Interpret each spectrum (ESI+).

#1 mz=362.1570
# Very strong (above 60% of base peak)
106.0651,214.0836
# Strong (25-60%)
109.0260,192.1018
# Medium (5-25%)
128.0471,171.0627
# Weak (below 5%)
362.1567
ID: Tentative composition C17H25NNaO6+. Confidence 0.58. tR 2.1 min.
Chance of each structure for C17H25NO6 [M+Na]+: CCC(O)(C(=O)OCc1ccc(NCCCC(=O)O)cc1)C(C)O, p=0.34; something else, p=0.66
Assigned peaks: m/z 362.1567 C17H25NNaO6+ precursor; m/z 214.0836 C11H13NNaO2+; m/z 192.1018 C11H14NO2+; m/z 171.0627 C6H12NaO4+; m/z 128.0471 C7H7NNa+; m/z 109.0260 C4H6NaO2+; m/z 106.0651 C7H8N+

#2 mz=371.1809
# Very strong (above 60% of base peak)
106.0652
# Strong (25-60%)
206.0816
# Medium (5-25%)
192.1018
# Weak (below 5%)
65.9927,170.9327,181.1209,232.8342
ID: Tentative composition C17H27N2O7+. Confidence 0.86. tR 2.2 min.
Assigned peaks: m/z 206.0816 C11H12NO3+; m/z 192.1018 C11H14NO2+; m/z 106.0652 C7H8N+

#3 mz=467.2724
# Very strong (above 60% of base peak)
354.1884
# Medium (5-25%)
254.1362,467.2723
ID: Tentative composition C22H40N2NaO7+. Confidence 0.74. tR 5.8 min.
Assigned peaks: m/z 467.2723 C22H40N2NaO7+ precursor; m/z 354.1884 C16H29NNaO6+; m/z 254.1362 C11H21NNaO4+

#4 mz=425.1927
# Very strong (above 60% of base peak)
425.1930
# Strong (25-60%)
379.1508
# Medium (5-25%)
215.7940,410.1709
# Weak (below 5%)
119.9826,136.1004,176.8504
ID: [M+Na]+ of C23H30O6; best candidate, uncertain: Schisanhenol, COc1cc2c(c(O)c1OC)-c1c(cc(OC)c(OC)c1OC)CC(C)C(C)C2. Confidence 0.66. tR 6.0 min.
Chance of each structure for C23H30O6 [M+Na]+: Schisanhenol, COc1cc2c(c(O)c1OC)-c1c(cc(OC)c(OC)c1OC)CC(C)C(C)C2, p=0.66; Gomisin K2, (+)-, COc1cc2c(c(OC)c1OC)-c1c(cc(O)c(OC)c1OC)CC(C)C(C)C2, p=0.09; COc1cc2c(c(OC)c1OC)-c1c(cc(OC)c(OC)c1OC)C(C)C(C)C2, p=0.05; something else, p=0.20
Assigned peaks: m/z 425.1930 C23H30NaO6+ precursor; m/z 410.1709 C22H27NaO6+•; m/z 379.1508 C21H24NaO5+ loss of C2H6O

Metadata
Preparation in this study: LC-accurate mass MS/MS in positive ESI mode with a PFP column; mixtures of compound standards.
This injection: material: mixture of reference compounds (metabolites and exposome chemicals); run type: standard; method: positive ESI, PFP column
Project: 2022 CASMI Contest - Raw Data
Keywords: CASMI Metabolomics
Accession: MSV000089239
